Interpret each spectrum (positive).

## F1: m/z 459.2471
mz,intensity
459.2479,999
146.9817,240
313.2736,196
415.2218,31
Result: [M+Na]+ of C21H41O7P; a weak lead is C=COP(=O)(O)OCC(O)COC(=O)CCCCCCCCCCCCCCC or something close to it. Class: Glycerophospholipids. (p = 0.51). RT 7.5 min.
Possible structures for C21H41O7P [M+Na]+ (probability): C=COP(=O)(O)OCC(O)COC(=O)CCCCCCCCCCCCCCC: 0.25; CCCCCCCCCCCCCCCC(=O)OCC(O)COP1(=O)OCCO1 (in silico): 0.10; not listed: 0.65

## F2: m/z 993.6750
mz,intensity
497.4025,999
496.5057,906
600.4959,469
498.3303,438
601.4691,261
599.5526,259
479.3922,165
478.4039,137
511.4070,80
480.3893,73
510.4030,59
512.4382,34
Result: Tentative composition C48H101N2O14P2+. The selected precursor is its M+2 isotope peak. (p = 0.56). RT 7.6 min.

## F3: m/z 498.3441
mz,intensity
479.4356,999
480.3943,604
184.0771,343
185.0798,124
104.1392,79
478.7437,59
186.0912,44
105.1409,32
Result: Tentative composition C24H51NO7P+. The selected precursor is its M+2 isotope peak. RT 7.7 min.

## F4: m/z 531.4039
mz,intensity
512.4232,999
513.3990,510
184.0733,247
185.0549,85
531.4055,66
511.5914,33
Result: Tentative composition C33H55O5+. This scan alone may not settle the call. Some main peaks are unassigned, so the spectrum may be mixed. RT 7.8 min.

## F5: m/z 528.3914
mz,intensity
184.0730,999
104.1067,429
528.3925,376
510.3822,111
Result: Precursor loses H2O to 510.3822. Small ions: 104.1067 C5H14NO+. Commonly read as 104.1067 (choline), though other structures fit. Formula candidates: C28H55N3O4P+, score 0.10. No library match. RT 7.8 min.

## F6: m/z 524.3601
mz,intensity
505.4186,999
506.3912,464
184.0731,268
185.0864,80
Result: Composition C26H53NO7P+; not identified further. The selected precursor is its M+2 isotope peak. RT 7.8 min.

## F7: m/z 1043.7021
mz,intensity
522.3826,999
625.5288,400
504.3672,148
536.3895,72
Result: Composition C52H105N2O14P2+; not identified further. This scan alone may not settle the call. Some main peaks are unassigned, so the spectrum may be mixed. RT 7.8 min.

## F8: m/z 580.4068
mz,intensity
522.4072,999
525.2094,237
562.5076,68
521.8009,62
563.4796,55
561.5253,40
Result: Tentative composition C28H59N3O7P+. This scan alone may not settle the call. RT 7.8 min.

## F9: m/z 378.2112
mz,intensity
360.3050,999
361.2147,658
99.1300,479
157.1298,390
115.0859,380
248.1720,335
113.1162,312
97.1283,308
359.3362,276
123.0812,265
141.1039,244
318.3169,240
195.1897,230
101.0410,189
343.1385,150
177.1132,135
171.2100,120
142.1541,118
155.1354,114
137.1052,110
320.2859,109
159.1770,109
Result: Small ions: 171.2100 C12H27+, 115.0859 C5H11N2O+. No formula scored well. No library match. RT 7.9 min.

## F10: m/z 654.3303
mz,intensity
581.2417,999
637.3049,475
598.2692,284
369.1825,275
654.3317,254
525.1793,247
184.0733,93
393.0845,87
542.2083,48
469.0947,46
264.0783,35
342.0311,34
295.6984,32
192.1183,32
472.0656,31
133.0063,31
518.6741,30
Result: Precursor loses NH3 to 637.3049, C4H8 to 598.2692. Tentative composition C33H54NO8P2+. (p = 0.58). RT 7.9 min.

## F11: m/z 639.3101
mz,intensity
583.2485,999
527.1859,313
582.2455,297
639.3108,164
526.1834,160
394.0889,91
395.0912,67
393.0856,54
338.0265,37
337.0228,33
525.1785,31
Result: Precursor loses C4H8 to 583.2485. Formula candidates: C31H47N2O12+, score 0.12. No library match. RT 7.9 min.

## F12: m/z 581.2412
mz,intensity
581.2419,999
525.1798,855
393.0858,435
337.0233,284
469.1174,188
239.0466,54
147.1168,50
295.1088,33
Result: Precursor loses C4H8 to 525.1798. Small ions: 147.1168 C11H15+. Formula candidates: C29H43O8P2+, score 0.19. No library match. RT 8.0 min.

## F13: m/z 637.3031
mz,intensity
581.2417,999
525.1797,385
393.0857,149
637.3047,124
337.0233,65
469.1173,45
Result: Precursor loses C4H8 to 581.2417. Tentative composition C33H51O8P2+. Another ion of the same compound would help confirm this. (p = 0.69). RT 8.0 min.

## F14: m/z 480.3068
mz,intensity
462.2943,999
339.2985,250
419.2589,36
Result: Tentative composition C23H47NO7P+. This scan alone may not settle the call. RT 8.1 min.

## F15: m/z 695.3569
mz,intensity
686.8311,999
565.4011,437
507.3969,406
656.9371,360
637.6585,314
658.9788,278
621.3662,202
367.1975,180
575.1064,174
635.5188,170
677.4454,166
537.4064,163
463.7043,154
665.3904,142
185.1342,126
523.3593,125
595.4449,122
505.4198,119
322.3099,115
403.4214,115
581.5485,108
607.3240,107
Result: Tentative composition C35H57N2O8P2+. Another ion of the same compound would help confirm this. RT 8.1 min.

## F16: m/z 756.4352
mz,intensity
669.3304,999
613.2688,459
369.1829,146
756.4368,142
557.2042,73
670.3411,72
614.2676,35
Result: Formula candidates: C35H66NO16+, score 0.63. Top candidate: [M+NH4]+ of C35H62O16. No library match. RT 8.2 min.

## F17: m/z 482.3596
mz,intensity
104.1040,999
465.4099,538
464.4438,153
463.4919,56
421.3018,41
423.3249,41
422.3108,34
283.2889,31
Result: Composition C24H53NO6P+; not identified further. This scan alone may not settle the call. Some main peaks are unassigned, so the spectrum may be mixed. RT 8.4 min.

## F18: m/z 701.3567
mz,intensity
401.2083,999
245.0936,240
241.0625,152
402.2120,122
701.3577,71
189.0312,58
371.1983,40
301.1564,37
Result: Tentative composition C35H59O10P2+. (p = 0.75). RT 8.5 min.

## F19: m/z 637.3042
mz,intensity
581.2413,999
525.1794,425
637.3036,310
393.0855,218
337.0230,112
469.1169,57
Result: Precursor loses C4H8 to 581.2413. Formula candidates: C29H49O15+, score 0.87. Top candidate: [M+H]+ of C29H48O15. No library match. RT 8.6 min.

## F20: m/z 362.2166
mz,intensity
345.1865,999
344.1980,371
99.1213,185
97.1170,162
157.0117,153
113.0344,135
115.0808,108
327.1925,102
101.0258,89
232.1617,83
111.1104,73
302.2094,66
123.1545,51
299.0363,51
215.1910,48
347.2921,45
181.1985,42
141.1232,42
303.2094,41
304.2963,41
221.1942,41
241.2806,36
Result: Composition C17H32NO7+; not identified further. This scan alone may not settle the call. RT 8.6 min.

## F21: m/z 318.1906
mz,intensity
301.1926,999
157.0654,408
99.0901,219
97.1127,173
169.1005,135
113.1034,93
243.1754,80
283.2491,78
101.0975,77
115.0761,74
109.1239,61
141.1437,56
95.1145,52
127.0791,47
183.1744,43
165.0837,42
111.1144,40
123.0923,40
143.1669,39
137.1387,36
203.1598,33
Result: Composition C15H28NO6+; not identified further. This scan alone may not settle the call. Some main peaks are unassigned, so the spectrum may be mixed. RT 8.7 min.

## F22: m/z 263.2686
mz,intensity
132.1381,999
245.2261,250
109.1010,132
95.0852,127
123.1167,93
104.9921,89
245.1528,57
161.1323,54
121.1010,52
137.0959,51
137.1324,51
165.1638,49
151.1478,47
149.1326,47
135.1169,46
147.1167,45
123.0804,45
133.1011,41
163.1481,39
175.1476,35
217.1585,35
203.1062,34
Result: Tentative composition C14H35N2O2+. (p = 0.74). RT 8.7 min.

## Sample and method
Instrument: LTQ Velos ETD
Sample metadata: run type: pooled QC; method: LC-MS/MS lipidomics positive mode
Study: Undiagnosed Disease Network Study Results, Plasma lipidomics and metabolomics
